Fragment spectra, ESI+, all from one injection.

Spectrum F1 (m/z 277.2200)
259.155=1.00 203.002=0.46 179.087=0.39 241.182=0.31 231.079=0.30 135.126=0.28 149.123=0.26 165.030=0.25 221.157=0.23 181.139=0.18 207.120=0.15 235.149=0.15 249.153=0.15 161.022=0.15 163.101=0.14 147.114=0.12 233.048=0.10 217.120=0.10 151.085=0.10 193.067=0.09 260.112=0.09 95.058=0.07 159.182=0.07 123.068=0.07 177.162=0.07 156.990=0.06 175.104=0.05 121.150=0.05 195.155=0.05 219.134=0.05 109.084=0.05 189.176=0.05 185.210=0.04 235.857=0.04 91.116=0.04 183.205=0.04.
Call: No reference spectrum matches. No formula scored well. Neutral losses: C4H8 to 221.157. Retention 9.3 min.

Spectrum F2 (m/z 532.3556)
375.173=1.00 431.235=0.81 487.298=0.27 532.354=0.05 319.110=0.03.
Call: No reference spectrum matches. Formula candidates: C31H51NO4P+, score 0.27. Neutral losses: C2H7N to 487.298. Retention 4.1 min.

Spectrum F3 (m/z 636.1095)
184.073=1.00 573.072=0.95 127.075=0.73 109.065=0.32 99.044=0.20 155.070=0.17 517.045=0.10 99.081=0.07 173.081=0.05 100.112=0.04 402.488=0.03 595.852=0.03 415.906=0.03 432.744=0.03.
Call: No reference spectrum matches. No formula scored well. Fragments with one fitting formula: 127.075 C7H11O2+, 109.065 C7H9O+, 99.081 C6H11O+, 99.044 C5H7O2+. Retention 17.1 min.

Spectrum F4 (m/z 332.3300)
332.332=1.00 [C23H42N+ precursor] 119.086=0.39 [C9H11+] 212.237=0.12 [C14H30N+ loss of C9H12] 214.253=0.02 [C14H32N+ loss of C9H10] 136.112=0.01.
Call: [M]+ of C23H42N; a weak lead is dodecyl-[(4-ethylphenyl)methyl]-dimethylazanium, CCCCCCCCCCCC[N+](C)(C)Cc1ccc(CC)cc1 or something close to it. Class: Benzene and substituted derivatives. Confidence 0.52. Retention 15.8 min.
Structure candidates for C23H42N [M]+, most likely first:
dodecyl-[(4-ethylphenyl)methyl]-dimethylazanium, CCCCCCCCCCCC[N+](C)(C)Cc1ccc(CC)cc1 (0.42)
something else (0.58)

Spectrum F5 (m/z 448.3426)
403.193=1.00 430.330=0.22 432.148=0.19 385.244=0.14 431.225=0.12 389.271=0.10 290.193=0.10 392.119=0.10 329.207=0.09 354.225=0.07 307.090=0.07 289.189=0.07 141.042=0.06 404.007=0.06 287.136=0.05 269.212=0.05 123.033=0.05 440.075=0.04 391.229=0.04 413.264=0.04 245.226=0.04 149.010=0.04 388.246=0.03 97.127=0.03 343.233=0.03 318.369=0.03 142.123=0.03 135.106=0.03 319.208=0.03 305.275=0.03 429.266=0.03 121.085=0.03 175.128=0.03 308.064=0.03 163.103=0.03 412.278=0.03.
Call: Ion formula probably C27H46NO4+. Some main peaks are unassigned, so the spectrum may be mixed. Retention 16.6 min.

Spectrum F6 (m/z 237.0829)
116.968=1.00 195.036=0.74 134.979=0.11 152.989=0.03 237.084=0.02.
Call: Likely calcium adduct ion: CaC8H21O3S+. Confidence 0.93. Retention 12.8 min.

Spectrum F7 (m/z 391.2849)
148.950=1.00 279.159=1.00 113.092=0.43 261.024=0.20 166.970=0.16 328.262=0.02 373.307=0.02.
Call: Ion formula probably C24H39O4+. Some main peaks are unassigned, so the spectrum may be mixed. Retention 2.2 min.

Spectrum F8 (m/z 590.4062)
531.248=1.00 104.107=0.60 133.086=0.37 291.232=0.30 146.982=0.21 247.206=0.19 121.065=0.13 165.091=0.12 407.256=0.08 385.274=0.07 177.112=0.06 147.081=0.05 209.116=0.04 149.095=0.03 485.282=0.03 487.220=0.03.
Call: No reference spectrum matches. No formula scored well. Fragments with one fitting formula: 133.086 C6H13O3+, 121.065 C8H9O+, 104.107 C5H14NO+. Retention 14.3 min.

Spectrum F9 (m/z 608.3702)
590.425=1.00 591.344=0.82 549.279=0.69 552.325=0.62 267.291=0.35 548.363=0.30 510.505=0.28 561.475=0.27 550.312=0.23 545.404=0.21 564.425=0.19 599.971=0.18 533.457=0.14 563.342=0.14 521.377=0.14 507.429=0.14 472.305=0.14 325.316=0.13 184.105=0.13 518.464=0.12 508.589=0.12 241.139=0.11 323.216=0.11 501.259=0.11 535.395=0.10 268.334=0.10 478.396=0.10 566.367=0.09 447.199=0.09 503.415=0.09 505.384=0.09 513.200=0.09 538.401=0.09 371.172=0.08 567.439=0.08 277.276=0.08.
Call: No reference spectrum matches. No formula scored well. Neutral losses: NH3 to 591.344. Retention 14.0 min.

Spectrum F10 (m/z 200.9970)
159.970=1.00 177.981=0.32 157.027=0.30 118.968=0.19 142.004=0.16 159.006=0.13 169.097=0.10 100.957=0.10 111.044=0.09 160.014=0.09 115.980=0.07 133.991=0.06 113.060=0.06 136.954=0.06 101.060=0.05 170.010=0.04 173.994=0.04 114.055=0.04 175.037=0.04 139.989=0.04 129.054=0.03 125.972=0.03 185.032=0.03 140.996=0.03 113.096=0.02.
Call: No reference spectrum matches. No formula scored well. Retention 3.8 min.

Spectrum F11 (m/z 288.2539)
106.065=1.00 [C7H8N+ loss of C9H26O3] 227.201=0.28 [C14H27O2+ loss of C2H7NO] 270.223=0.21 88.118=0.18 271.241=0.14 229.138=0.06 243.223=0.05 178.139=0.02.
Call: Likely formula C16H33NO3 ([M+H]+, ion C16H34NO3+). Confidence 0.81. Retention 4.9 min.
Structure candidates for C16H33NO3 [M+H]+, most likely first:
Lauryl diethanolamide, CCCCCCCCCCCC(=O)N(CCO)CCO (0.34)
something else (0.66)

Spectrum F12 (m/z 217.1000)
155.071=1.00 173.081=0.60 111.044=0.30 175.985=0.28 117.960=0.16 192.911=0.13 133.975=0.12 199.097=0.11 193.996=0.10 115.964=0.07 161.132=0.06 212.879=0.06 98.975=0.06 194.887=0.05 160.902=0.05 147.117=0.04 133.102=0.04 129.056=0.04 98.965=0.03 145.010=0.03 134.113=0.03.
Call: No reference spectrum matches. No formula scored well. Fragments with one fitting formula: 111.044 C6H7O2+. Retention 3.5 min.

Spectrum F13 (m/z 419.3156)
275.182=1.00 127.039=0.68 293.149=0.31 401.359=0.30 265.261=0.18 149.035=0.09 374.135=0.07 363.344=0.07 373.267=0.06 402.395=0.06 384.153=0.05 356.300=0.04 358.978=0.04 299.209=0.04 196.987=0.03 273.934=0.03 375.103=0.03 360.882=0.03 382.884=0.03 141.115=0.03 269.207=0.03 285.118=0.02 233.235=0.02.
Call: Ion formula probably C26H43O4+. Some main peaks are unassigned, so the spectrum may be mixed. Retention 11.1 min.

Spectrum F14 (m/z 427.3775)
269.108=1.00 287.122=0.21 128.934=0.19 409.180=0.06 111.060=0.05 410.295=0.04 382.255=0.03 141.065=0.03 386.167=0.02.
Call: Ion formula C26H51O4+; adduct and structure open. This scan alone may not settle the call. Some main peaks are unassigned, so the spectrum may be mixed. Retention 11.1 min.

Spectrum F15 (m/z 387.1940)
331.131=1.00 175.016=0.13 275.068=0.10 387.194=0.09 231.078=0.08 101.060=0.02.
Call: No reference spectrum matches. Formula candidates: C19H32O6P+, score 0.18. Neutral losses: C4H8 to 331.131. Retention 9.2 min.

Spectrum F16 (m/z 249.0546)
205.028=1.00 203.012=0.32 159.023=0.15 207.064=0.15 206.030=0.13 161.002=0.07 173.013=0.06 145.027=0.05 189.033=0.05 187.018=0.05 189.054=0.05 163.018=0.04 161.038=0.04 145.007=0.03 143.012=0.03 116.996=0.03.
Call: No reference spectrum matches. Formula candidates: C16H9O3+, score 0.75. Neutral losses: C2H6O to 203.012. Retention 0.7 min.

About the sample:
Organism or sample type: Mus musculus
Instrument: LTQ Orbitrap Velos
Study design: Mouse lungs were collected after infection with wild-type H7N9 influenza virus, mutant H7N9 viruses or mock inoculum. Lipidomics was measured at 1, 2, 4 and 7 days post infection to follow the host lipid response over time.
Material: lung
Method: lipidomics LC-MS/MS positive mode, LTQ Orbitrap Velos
Time: 1 days
Study: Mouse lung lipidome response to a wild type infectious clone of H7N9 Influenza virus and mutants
